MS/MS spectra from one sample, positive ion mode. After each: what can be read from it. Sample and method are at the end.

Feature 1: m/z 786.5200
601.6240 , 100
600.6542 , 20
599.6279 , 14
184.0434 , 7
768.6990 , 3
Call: Best ion formula, uncertain: C42H75NO10P+. The selected precursor is its M+2 isotope peak. tR 43.9 min.

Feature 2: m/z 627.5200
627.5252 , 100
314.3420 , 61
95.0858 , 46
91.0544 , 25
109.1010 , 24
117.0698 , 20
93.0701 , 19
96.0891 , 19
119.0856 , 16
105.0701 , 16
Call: Small ions: 119.0856 C9H11+, 117.0698 C9H9+, 109.1010 C8H13+, 105.0701 C8H9+, 95.0858 C7H11+, 93.0701 C7H9+, 91.0544 C7H7+. Formula: undetermined. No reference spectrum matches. tR 43.9 min.

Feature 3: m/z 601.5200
95.0857 , 100 (C7H11+)
601.5186 , 98 (C39H69O4+ precursor)
109.1013 , 61 (C8H13+)
121.1013 , 42 (C9H13+)
123.1170 , 38 (C9H15+)
135.1170 , 38 (C10H15+)
97.1014 , 30 (C7H13+)
93.0701 , 24 (C7H9+)
265.2529 , 22 (C18H33O+)
149.1326 , 20 (C11H17+)
Call: C39H69O4+; most likely C39H70O5 as [M+H-H2O]+. No structure assigned. tR 44.0 min.

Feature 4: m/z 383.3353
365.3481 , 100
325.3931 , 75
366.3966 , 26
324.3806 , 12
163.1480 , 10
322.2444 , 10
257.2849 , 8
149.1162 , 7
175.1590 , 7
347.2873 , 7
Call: Small ions: 163.1480 C12H19+, 149.1162 C7H17O3+. Formula: undetermined. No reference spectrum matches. tR 44.1 min.

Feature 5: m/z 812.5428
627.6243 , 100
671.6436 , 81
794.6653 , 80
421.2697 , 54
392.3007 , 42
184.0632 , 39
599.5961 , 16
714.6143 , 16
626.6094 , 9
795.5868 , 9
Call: Best ion formula, uncertain: C44H79NO10P+. Much of the strong signal is not assigned to this ion. tR 44.1 min.

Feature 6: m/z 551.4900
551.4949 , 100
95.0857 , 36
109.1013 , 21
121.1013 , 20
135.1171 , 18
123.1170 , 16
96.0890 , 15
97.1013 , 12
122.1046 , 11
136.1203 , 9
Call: Small ions: 135.1171 C10H15+, 123.1170 C9H15+, 121.1013 C9H13+, 109.1013 C8H13+, 97.1013 C7H13+, 95.0857 C7H11+. Formula: undetermined. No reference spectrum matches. tR 44.1 min.

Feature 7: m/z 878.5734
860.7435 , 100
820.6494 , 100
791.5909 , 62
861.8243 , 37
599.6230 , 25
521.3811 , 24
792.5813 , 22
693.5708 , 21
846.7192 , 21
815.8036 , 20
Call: Best ion formula, uncertain: C52H81NO8P+. This scan alone may not settle the call. Much of the strong signal is not assigned to this ion. tR 44.2 min.

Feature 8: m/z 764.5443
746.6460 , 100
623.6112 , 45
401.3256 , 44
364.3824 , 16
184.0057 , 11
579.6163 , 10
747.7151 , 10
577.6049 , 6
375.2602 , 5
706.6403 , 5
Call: Best ion formula, uncertain: C40H79NO10P+. Much of the strong signal is not assigned to this ion. tR 44.3 min.

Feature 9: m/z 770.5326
575.5040 , 100 (C37H67O4+)
313.2743 , 20 (C19H37O3+)
98.0603 , 18 (C5H8NO+)
337.2741 , 17 (C21H37O3+)
184.0734 , 15 (C5H15NO4P+)
95.0858 , 14 (C7H11+)
109.1014 , 11 (C8H13+)
270.0739 , 9 (C8H17NO7P+)
263.2371 , 9 (C18H31O+)
123.1170 , 9 (C9H15+)
Call: Probably PS O-36:4, C42H76NO9P, as [M+H]+. tR 44.3 min.

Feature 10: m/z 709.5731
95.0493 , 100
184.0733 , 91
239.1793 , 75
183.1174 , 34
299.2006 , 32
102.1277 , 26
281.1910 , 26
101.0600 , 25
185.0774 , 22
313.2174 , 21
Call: Small ions: 102.1277 C6H16N+. Formula: undetermined. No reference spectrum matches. tR 44.3 min.

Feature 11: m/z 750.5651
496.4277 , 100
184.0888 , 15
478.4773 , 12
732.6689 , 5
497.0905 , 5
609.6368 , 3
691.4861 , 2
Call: Candidate ion formulas, none certain: C40H81NO9P+ 0.48. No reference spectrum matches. tR 44.3 min.

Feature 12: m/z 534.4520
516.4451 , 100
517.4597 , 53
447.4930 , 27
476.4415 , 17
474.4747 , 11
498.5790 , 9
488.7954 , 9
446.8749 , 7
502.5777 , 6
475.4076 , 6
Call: Best ion formula, uncertain: C33H60NO4+. tR 44.4 min.

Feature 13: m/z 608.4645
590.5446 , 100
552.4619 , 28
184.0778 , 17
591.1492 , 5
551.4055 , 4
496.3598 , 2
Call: Ion formula C32H67NO7P+; adduct and structure open. This scan alone may not settle the call. Much of the strong signal is not assigned to this ion. tR 44.5 min.

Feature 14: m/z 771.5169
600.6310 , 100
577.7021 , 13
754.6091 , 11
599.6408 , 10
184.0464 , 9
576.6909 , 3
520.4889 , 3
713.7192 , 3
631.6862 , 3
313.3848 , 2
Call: Best ion formula, uncertain: C42H76O10P+. This scan alone may not settle the call. Much of the strong signal is not assigned to this ion. tR 44.6 min.

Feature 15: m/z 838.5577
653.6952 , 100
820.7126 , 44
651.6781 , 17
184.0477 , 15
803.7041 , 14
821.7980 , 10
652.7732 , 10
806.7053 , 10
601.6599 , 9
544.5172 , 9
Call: Best ion formula, uncertain: C46H81NO10P+. This scan alone may not settle the call. Much of the strong signal is not assigned to this ion. tR 44.6 min.

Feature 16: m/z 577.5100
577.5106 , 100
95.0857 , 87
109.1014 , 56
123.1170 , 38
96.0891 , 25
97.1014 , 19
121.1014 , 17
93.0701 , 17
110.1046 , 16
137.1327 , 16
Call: Small ions: 137.1327 C10H17+, 123.1170 C9H15+, 121.1014 C9H13+, 109.1014 C8H13+, 97.1014 C7H13+, 95.0857 C7H11+, 93.0701 C7H9+. Candidate ion formulas, none certain: C37H70O2P+ 0.74. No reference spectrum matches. tR 44.8 min.

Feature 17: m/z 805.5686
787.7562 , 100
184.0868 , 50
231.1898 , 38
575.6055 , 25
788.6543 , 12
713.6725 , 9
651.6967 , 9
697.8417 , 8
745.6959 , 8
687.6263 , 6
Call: Best ion formula, uncertain: C42H82N2O10P+. Much of the strong signal is not assigned to this ion. tR 44.8 min.

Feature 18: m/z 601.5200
601.5164 , 100 (C39H69O4+ precursor)
95.0857 , 47 (C7H11+)
109.1013 , 36 (C8H13+)
121.1013 , 27 (C9H13+)
135.1170 , 22 (C10H15+)
123.1169 , 19 (C9H15+)
97.1012 , 15 (C7H13+)
314.2768 , 15
93.0701 , 14 (C7H9+)
107.0857 , 12 (C8H11+)
Call: C39H69O4+; most likely C39H70O5 as [M+H-H2O]+. No structure assigned. tR 45.0 min.

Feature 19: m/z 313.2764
313.2743 , 100 (C19H37O3+ precursor)
95.0857 , 16 (C7H11+)
109.1014 , 12 (C8H13+)
257.2477 , 7 (C16H33O2+ loss of C3H4O)
123.1170 , 6 (C9H15+)
97.1014 , 5 (C7H13+)
239.2371 , 4 (C16H31O+ loss of C3H6O2)
103.0756 , 2 (C5H11O2+)
137.1327 , 2 (C10H17+)
271.1672 , 2
Call: Probably MG 16:0, C19H38O4, as [M+H-H2O]+. tR 45.1 min.

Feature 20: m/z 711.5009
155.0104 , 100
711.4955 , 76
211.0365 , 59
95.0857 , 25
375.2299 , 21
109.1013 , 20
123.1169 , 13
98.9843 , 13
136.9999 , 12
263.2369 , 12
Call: Small ions: 123.1169 C9H15+, 109.1013 C8H13+, 95.0857 C7H11+. Formula: undetermined. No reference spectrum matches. tR 45.1 min.

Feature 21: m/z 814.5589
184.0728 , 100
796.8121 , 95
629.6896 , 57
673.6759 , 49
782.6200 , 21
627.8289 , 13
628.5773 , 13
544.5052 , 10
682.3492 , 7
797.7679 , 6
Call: Best ion formula, uncertain: C44H81NO10P+. Much of the strong signal is not assigned to this ion. tR 45.1 min.

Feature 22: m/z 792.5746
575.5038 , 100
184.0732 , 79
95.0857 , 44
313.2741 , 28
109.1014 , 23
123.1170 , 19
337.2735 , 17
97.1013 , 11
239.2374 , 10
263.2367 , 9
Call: Small ions: 123.1170 C9H15+, 109.1014 C8H13+, 97.1013 C7H13+, 95.0857 C7H11+. Formula: undetermined. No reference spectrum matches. tR 45.2 min.

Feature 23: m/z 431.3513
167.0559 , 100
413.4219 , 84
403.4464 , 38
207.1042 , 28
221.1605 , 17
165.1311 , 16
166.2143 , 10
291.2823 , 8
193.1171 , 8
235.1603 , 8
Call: Best ion formula, uncertain: C28H47O3+. This scan alone may not settle the call. Much of the strong signal is not assigned to this ion. tR 45.2 min.

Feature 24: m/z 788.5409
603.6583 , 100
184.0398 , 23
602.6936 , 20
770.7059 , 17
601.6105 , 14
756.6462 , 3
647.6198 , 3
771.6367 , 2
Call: Best ion formula, uncertain: C42H79NO10P+. Much of the strong signal is not assigned to this ion. tR 45.4 min.

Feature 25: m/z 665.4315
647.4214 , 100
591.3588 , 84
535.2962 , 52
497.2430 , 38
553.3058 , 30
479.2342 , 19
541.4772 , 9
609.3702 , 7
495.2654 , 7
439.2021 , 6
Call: Losses from the precursor: H2O to 647.4214. Candidate ion formulas, none certain: C43H57N2O4+ 0.64. Top candidate: [M+H]+ of C43H56N2O4. If C43H57N2O4+: fragment formulas: 647.4214 C43H55N2O3+, 609.3702 C39H49N2O4+, 591.3588 C39H47N2O3+, 553.3058 C35H41N2O4+, 535.2962 C35H39N2O3+, 497.2430 C31H33N2O4+, 495.2654 C32H35N2O3+, 479.2342 C31H31N2O3+, 439.2021 C28H27N2O3+. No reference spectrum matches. tR 45.5 min.

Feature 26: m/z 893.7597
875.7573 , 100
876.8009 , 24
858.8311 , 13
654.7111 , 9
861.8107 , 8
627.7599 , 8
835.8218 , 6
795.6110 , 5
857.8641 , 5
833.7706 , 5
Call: Best ion formula, uncertain: C58H101O6+. tR 45.5 min.

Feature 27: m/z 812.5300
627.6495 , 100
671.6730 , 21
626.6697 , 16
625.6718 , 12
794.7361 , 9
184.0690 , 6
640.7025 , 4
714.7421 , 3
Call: Best ion formula, uncertain: C44H77NO10P+. The selected precursor is its M+2 isotope peak. tR 45.6 min.

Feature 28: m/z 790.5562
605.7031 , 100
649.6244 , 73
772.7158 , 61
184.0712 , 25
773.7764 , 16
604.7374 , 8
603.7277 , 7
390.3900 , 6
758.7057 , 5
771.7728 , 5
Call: Best ion formula, uncertain: C42H81NO10P+. Much of the strong signal is not assigned to this ion. tR 45.8 min.

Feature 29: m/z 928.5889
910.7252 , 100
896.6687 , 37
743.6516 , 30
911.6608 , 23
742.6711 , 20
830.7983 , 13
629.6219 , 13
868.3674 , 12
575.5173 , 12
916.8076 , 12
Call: Best ion formula, uncertain: C49H87NO13P+. Much of the strong signal is not assigned to this ion. tR 45.8 min.

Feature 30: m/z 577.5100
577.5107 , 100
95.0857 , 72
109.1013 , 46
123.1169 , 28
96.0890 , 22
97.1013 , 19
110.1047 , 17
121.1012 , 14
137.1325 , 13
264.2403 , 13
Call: Small ions: 137.1325 C10H17+, 123.1169 C9H15+, 121.1012 C9H13+, 109.1013 C8H13+, 97.1013 C7H13+, 95.0857 C7H11+. Candidate ion formulas, none certain: C37H70O2P+ 0.74. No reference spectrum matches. tR 45.9 min.

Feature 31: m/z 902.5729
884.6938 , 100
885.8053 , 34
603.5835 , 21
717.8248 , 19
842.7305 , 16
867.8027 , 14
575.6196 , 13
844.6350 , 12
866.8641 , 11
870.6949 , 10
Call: Best ion formula, uncertain: C47H85NO13P+. Much of the strong signal is not assigned to this ion. tR 45.9 min.

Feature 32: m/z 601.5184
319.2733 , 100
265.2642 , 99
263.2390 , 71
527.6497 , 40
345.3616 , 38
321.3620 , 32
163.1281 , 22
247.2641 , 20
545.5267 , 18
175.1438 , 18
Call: Best ion formula, uncertain: C39H69O4+. This scan alone may not settle the call. tR 46.0 min.

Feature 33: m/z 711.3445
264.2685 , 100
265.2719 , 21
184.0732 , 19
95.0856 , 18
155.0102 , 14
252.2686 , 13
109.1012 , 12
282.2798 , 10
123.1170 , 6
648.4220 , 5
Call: Small ions: 123.1170 C9H15+, 109.1012 C8H13+, 95.0856 C7H11+. Formula: undetermined. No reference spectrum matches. tR 46.1 min.

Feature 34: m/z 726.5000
543.4387 , 100
146.9819 , 95 (C2H5NaO4P+)
184.0733 , 66
667.4310 , 61 (C35H65NaO8P+ loss of C3H9N)
521.4561 , 44
726.5039 , 37 (C38H74NNaO8P+ precursor)
439.2224 , 3
413.2061 , 3
341.3053 , 2
585.4845 , 2
Call: C38H74NNaO8P+; most likely C38H74NO8P as [M+Na]+. No structure assigned. Class: Glycerophospholipids. tR 46.2 min.

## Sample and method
Organism or sample type: Mus musculus; MERS coronavirus
Acquired on: LTQ Orbitrap Velos
This injection: time: day 2; material: lung; treatment: icMERS-CoV MA1 infection, 5x10^4 pfu; method: lipidomics LC-MS/MS positive mode, LTQ Orbitrap Velos, HSS T3; dose: 5x10^4 pfu; strain: C57BL/6J-hDPP4
Title: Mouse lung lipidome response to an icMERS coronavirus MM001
